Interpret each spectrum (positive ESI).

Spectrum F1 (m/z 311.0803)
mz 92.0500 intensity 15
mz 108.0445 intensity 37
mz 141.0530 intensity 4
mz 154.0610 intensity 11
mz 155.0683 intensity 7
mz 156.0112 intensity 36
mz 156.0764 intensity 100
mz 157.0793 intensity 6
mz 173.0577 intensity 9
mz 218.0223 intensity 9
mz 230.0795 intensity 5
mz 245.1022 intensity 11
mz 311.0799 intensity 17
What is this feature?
Likely Sulfadimethoxine, COc1cc(NS(=O)(=O)c2ccc(N)cc2)nc(OC)n1 (C12H14N4O4S, [M+H]+). Likely class: Benzene and substituted derivatives. Estimated probability 0.79. Retention 229 s.
Ranked candidates for C12H14N4O4S [M+H]+: Sulfadimethoxine, COc1cc(NS(=O)(=O)c2ccc(N)cc2)nc(OC)n1: 0.79; sulphamoprine, COc1cc(OC)nc(NS(=O)(=O)c2ccc(N)cc2)n1: 0.09; Sulfadoxine, COc1ncnc(NS(=O)(=O)c2ccc(N)cc2)c1OC: 0.05; other: 0.07
Annotated peaks: m/z 311.0799 C12H15N4O4S+ (precursor); m/z 245.1022 C12H13N4O2+; m/z 218.0223 C6H8N3O4S+; m/z 156.0764 C6H10N3O2+; m/z 156.0112 C6H6NO2S+; m/z 154.0610 C6H8N3O2+; m/z 108.0445 C6H6NO+; m/z 92.0500 C6H6N+

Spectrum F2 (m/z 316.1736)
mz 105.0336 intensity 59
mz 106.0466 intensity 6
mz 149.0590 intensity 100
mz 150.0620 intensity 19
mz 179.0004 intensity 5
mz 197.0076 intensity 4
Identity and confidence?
Likely 2-[2-[2-(2-hydroxyethoxy)ethoxy]ethoxy]ethyl benzoate, O=C(OCCOCCOCCOCCO)c1ccccc1 (C15H22O6, [M+NH4]+). Likely class: Benzene and substituted derivatives. Estimated probability 0.75. Retention 267 s.
Ranked candidates for C15H22O6 [M+NH4]+: 2-[2-[2-(2-hydroxyethoxy)ethoxy]ethoxy]ethyl benzoate, O=C(OCCOCCOCCOCCO)c1ccccc1: 0.75; other: 0.25
Annotated peaks: m/z 149.0590 C9H9O2+; m/z 105.0336 C7H5O+ benzoyl

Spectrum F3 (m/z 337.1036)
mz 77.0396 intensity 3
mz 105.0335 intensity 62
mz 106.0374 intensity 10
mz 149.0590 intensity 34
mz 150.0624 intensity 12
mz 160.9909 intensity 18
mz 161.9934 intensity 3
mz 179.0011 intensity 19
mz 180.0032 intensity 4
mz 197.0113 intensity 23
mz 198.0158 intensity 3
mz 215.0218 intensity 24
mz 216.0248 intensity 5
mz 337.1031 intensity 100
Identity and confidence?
Likely Diethylene glycol dibenzoate, O=C(OCCOCCOC(=O)c1ccccc1)c1ccccc1 (C18H18O5, [M+Na]+). Retention 356 s.

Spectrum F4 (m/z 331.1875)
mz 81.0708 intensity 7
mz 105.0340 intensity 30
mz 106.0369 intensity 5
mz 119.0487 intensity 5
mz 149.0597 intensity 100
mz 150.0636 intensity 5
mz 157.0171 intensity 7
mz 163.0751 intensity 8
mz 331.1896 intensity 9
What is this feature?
[M+Na]+ of C18H28O4; best candidate, uncertain: 2-(2-heptoxyethoxy)ethyl benzoate, CCCCCCCOCCOCCOC(=O)c1ccccc1. Estimated probability 0.58. Retention 381 s.
Ranked candidates for C18H28O4 [M+Na]+: 2-(2-heptoxyethoxy)ethyl benzoate, CCCCCCCOCCOCCOC(=O)c1ccccc1: 0.58; other: 0.42
Annotated peaks: m/z 331.1896 C18H28NaO4+ (precursor); m/z 163.0751 C10H11O2+; m/z 149.0597 C9H9O2+; m/z 119.0487 C8H7O+; m/z 105.0340 C7H5O+; m/z 81.0708 C6H9+

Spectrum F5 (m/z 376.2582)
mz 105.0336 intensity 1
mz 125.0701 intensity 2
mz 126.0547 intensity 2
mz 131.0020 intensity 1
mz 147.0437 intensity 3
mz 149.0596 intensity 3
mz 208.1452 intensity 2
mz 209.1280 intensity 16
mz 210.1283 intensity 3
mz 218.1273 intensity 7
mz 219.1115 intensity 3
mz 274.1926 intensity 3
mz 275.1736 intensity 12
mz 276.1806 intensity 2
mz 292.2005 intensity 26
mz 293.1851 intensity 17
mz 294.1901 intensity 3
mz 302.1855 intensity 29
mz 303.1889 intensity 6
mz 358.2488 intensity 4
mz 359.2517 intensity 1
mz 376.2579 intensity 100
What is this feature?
[M+H]+ of C21H33N3O3; best candidate, uncertain: CC(C)(C)C(=O)Nc1cc(NC(=O)C(C)(C)C)cc(NC(=O)C(C)(C)C)c1. Likely class: Benzene and substituted derivatives. Estimated probability 0.70. Retention 332 s.
Ranked candidates for C21H33N3O3 [M+H]+: CC(C)(C)C(=O)Nc1cc(NC(=O)C(C)(C)C)cc(NC(=O)C(C)(C)C)c1: 0.70; other: 0.30
Annotated peaks: m/z 376.2579 C21H34N3O3+ (precursor); m/z 358.2488 C21H32N3O2+; m/z 302.1855 C17H24N3O2+; m/z 293.1851 C16H25N2O3+; m/z 292.2005 C16H26N3O2+; m/z 274.1926 C16H24N3O+; m/z 209.1280 C11H17N2O2+; m/z 208.1452 C11H18N3O+; m/z 149.0596 C9H9O2+; m/z 147.0437 C9H7O2+; m/z 126.0547 C6H8NO2+; m/z 105.0336 C7H5O+

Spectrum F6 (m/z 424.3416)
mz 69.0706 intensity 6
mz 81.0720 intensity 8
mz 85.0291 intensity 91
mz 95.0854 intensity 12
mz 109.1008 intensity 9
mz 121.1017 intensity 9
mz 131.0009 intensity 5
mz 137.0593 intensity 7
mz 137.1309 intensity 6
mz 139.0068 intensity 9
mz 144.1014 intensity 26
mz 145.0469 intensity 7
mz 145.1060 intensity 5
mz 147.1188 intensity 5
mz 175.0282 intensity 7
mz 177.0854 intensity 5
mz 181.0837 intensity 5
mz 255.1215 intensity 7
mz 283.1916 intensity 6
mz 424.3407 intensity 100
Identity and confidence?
Composition C25H46NO4+; not identified further. Likely class: Fatty Acyls. Estimated probability 1.00. Retention 387 s.
Annotated peaks: m/z 424.3407 C25H46NO4+ (precursor); m/z 283.1916 C16H27O4+; m/z 144.1014 C7H14NO2+; m/z 137.0593 C8H9O2+; m/z 121.1017 C9H13+; m/z 109.1008 C8H13+; m/z 95.0854 C7H11+; m/z 85.0291 C4H5O2+; m/z 69.0706 C5H9+

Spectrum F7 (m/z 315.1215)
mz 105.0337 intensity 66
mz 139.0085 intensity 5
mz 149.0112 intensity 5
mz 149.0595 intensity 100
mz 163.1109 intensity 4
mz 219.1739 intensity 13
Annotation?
Likely Diethylene glycol dibenzoate, O=C(OCCOCCOC(=O)c1ccccc1)c1ccccc1 (C18H18O5, [M+H]+). Estimated probability 0.82. Retention 314 s.
Ranked candidates for C18H18O5 [M+H]+: Diethylene glycol dibenzoate, O=C(OCCOCCOC(=O)c1ccccc1)c1ccccc1: 0.82; other: 0.18
Annotated peaks: m/z 163.1109 C11H15O+; m/z 149.0595 C9H9O2+; m/z 105.0337 C7H5O+ benzoyl

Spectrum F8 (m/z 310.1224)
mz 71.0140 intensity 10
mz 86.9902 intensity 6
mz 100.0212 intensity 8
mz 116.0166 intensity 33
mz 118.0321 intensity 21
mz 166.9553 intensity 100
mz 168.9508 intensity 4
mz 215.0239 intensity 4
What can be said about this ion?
Best ion formula, uncertain: C12H25NO4PS+. Retention 299 s.

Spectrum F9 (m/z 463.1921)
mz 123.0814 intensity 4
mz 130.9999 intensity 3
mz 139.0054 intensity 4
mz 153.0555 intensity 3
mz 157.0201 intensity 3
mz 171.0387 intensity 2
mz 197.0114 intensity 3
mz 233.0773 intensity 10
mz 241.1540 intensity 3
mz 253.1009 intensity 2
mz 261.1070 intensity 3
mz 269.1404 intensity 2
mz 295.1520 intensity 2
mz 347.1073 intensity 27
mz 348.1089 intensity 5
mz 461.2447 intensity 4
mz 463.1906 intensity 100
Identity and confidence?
Fragments with one fitting formula: 153.0555 C8H9O3+, 123.0814 C8H11O+. No formula scored well. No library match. Retention 318 s.

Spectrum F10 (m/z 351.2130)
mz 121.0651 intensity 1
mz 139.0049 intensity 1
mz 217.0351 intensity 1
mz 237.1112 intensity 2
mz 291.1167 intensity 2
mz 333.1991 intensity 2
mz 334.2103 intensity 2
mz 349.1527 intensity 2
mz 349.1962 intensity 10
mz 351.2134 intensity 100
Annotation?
Best ion formula, uncertain: C18H32NaO5+. This scan alone may not settle the call. Retention 257 s.

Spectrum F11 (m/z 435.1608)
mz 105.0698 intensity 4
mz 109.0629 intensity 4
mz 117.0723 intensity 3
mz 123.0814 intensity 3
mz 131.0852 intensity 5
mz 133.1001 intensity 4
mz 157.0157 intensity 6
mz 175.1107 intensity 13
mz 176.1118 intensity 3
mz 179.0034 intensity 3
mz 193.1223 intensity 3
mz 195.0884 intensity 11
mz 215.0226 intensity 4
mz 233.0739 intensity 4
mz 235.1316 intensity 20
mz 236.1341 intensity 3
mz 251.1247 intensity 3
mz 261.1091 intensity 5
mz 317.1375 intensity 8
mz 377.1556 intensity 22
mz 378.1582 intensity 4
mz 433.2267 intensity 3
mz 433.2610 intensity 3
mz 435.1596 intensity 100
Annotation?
Fragments with one fitting formula: 131.0852 C10H11+, 123.0814 C8H11O+, 105.0698 C8H9+. No formula scored well. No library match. Retention 285 s.

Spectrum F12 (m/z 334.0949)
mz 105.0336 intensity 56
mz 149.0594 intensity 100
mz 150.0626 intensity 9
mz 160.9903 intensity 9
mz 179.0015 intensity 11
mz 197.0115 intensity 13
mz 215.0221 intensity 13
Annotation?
Candidate ion formulas, none certain: C16H17ClN3O3+, score 0.21. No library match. Retention 356 s.

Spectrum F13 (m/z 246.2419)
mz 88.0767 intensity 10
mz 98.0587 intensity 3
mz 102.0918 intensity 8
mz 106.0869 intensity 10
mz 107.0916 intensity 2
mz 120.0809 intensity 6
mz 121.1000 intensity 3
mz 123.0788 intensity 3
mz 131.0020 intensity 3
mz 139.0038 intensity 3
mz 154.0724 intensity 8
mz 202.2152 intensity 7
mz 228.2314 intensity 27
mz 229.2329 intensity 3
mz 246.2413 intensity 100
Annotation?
Composition C14H32NO2+; not identified further. This scan alone may not settle the call. Estimated probability 0.91. Retention 267 s.
Ranked candidates: Myristic acid, CCCCCCCCCCCCCC(=O)O as [M+NH4]+: 0.30; 2-[decyl(2-hydroxyethyl)amino]ethanol, CCCCCCCCCCN(CCO)CCO as [M+H]+: 0.07; other: 0.63
Annotated peaks: m/z 246.2413 C14H32NO2+ (precursor); m/z 228.2314 C14H30NO+; m/z 106.0869 C4H12NO2+; m/z 102.0918 C5H12NO+; m/z 88.0767 C4H10NO+

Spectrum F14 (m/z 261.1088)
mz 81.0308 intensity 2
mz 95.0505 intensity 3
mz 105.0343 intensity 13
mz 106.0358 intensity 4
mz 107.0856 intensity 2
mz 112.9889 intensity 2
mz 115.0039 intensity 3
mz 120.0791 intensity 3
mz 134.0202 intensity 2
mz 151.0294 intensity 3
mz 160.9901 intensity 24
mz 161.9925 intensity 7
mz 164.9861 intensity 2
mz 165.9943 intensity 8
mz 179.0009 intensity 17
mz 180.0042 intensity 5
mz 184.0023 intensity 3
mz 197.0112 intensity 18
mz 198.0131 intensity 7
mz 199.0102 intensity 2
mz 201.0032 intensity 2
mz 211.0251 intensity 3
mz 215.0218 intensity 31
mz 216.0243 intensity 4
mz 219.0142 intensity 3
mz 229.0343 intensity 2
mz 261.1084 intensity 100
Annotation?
Best ion formula, uncertain: C13H18NaO4+. Another ion of the same compound would help confirm this. Retention 270 s.

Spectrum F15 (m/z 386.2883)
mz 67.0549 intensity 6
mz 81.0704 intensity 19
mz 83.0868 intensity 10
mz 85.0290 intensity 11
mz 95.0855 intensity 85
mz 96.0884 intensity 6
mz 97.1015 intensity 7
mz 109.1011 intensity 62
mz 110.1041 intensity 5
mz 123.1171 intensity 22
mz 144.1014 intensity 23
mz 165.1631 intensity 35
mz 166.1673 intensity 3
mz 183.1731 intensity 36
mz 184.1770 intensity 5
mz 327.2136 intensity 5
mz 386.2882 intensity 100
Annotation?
Ion C21H40NO5+, likely [M+H]+ of C21H39NO5; structure open. Estimated probability 0.85. Retention 315 s.
Annotated peaks: m/z 386.2882 C21H40NO5+ (precursor); m/z 165.1631 C12H21+; m/z 144.1014 C7H14NO2+; m/z 123.1171 C9H15+; m/z 109.1011 C8H13+; m/z 97.1015 C7H13+; m/z 95.0855 C7H11+; m/z 85.0290 C4H5O2+; m/z 83.0868 C6H11+; m/z 81.0704 C6H9+; m/z 67.0549 C5H7+

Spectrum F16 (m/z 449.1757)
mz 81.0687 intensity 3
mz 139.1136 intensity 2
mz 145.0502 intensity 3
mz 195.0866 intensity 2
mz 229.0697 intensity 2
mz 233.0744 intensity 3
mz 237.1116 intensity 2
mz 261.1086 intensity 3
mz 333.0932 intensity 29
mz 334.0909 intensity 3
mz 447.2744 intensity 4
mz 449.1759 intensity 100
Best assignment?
Best ion formula, uncertain: C21H30NaO9+. This scan alone may not settle the call. Estimated probability 0.68. Retention 301 s.
Annotated peaks: m/z 449.1759 C21H30NaO9+ (precursor); m/z 333.0932 C15H18NaO7+; m/z 261.1086 C13H18NaO4+; m/z 195.0866 C7H15O6+; m/z 145.0502 C6H9O4+

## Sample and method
Source: Homo sapiens
Instrument: maXis
Clinical group: preterm infant
Material: infant stool
Method: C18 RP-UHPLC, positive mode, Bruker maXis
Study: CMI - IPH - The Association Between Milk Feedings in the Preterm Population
